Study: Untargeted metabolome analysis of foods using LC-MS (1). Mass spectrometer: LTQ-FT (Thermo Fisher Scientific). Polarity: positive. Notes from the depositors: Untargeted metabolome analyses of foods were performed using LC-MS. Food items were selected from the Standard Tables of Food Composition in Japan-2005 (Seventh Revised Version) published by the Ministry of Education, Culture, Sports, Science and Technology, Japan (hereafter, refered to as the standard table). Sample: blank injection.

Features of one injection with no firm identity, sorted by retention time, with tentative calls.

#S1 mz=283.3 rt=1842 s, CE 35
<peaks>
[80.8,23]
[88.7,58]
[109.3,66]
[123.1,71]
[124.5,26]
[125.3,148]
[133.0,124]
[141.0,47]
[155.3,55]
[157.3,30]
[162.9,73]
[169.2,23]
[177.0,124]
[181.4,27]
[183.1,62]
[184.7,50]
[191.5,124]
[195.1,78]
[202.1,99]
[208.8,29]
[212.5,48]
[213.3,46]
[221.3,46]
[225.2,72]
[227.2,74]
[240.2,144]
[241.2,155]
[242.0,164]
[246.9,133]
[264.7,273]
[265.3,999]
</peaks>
Best ion formula, uncertain: C18H35O2+. The call may need more than this one scan.

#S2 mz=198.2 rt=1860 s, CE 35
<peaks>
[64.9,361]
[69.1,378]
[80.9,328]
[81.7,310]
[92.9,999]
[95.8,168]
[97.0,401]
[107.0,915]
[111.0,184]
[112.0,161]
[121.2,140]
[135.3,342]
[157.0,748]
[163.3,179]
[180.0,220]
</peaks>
Best ion formula, uncertain: C12H24NO+. The call may need more than this one scan.

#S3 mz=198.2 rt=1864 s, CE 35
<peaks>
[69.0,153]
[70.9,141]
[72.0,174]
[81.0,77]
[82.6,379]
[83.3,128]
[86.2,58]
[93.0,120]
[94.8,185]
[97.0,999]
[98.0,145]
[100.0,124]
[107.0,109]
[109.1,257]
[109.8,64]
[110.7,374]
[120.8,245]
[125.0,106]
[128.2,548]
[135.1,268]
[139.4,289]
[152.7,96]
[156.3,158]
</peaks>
Best ion formula, uncertain: C12H24NO+. The call may need more than this one scan.

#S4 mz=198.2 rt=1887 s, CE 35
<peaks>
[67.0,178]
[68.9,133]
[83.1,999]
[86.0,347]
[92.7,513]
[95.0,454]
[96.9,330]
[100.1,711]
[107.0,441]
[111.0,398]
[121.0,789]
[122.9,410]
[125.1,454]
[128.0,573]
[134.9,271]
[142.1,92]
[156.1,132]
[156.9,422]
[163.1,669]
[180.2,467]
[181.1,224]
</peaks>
Best ion formula, uncertain: C12H24NO+. The call may need more than this one scan.

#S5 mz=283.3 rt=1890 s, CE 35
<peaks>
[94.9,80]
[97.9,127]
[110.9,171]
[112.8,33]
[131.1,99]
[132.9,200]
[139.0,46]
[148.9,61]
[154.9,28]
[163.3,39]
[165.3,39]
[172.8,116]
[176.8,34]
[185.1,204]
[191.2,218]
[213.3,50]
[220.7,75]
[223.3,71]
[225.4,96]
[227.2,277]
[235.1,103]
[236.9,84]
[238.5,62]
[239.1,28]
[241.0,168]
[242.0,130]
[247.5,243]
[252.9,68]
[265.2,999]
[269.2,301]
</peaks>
Best ion formula, uncertain: C18H35O2+. The call may need more than this one scan.

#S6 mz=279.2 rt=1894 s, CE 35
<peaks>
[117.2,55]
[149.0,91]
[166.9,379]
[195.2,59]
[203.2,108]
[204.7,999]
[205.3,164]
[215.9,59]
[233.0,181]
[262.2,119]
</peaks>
Best ion formula, uncertain: C16H23O4+. The call may need more than this one scan.

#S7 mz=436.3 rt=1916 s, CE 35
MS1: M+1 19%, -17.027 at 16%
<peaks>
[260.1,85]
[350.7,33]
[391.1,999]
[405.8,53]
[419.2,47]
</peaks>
Best ion formula, uncertain: C26H46NO4+. The call may need more than this one scan.

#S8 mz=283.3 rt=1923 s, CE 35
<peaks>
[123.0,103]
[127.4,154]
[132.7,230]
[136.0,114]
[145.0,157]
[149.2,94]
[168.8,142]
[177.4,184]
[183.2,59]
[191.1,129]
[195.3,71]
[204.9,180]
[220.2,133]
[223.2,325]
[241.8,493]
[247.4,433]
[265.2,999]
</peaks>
Best ion formula, uncertain: C18H35O2+. The call may need more than this one scan.

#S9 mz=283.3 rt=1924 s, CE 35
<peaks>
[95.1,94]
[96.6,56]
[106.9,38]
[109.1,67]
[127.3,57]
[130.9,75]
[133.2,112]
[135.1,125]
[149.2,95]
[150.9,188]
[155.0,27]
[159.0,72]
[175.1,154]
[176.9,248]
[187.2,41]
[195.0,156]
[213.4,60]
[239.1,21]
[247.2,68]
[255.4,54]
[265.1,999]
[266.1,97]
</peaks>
Best ion formula, uncertain: C18H35O2+. The call may need more than this one scan.

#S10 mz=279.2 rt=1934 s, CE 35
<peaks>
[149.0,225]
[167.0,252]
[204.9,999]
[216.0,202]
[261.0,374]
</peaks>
Best ion formula, uncertain: C16H23O4+. The call may need more than this one scan.

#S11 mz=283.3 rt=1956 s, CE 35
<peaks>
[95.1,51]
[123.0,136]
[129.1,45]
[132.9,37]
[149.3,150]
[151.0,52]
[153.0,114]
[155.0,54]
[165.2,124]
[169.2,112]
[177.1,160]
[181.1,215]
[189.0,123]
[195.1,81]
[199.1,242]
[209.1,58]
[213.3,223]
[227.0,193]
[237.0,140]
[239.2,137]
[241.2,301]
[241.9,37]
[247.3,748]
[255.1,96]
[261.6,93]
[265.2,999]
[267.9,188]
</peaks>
Best ion formula, uncertain: C18H35O2+. The call may need more than this one scan.

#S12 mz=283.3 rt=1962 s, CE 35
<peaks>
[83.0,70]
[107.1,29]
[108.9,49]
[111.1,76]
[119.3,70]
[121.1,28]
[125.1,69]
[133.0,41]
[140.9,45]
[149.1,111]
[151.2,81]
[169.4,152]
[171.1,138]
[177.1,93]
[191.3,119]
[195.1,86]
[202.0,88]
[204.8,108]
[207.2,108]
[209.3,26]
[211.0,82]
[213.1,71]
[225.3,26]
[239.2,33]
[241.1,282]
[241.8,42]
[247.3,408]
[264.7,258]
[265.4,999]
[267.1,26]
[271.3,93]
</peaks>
Best ion formula, uncertain: C18H35O2+. The call may need more than this one scan.

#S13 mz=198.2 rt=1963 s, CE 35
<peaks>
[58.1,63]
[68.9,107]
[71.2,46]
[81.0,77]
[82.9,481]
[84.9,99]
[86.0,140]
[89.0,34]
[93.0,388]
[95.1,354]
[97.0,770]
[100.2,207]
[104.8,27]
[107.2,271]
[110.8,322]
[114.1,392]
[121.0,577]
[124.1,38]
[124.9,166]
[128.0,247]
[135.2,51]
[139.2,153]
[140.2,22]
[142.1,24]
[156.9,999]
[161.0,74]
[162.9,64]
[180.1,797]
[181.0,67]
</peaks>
Best ion formula, uncertain: C12H24NO+. The call may need more than this one scan. The spectrum may be mixed.

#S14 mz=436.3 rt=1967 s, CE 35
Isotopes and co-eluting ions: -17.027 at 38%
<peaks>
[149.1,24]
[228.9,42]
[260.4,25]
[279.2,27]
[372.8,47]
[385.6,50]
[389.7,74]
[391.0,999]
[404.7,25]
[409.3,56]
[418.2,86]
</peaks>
Best ion formula, uncertain: C26H46NO4+. The call may need more than this one scan.

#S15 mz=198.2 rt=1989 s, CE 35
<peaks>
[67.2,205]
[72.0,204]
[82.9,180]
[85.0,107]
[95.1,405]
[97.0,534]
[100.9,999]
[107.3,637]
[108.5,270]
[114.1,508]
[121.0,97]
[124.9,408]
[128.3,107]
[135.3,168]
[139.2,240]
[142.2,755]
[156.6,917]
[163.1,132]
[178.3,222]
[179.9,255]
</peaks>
Best ion formula, uncertain: C12H24NO+. The call may need more than this one scan.

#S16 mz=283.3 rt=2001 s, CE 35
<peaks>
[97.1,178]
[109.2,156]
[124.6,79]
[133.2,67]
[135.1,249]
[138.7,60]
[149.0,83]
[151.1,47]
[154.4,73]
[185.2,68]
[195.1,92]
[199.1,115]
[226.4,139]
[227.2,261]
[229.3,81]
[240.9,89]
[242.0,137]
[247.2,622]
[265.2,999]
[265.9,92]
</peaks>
Best ion formula, uncertain: C18H35O2+. The call may need more than this one scan.
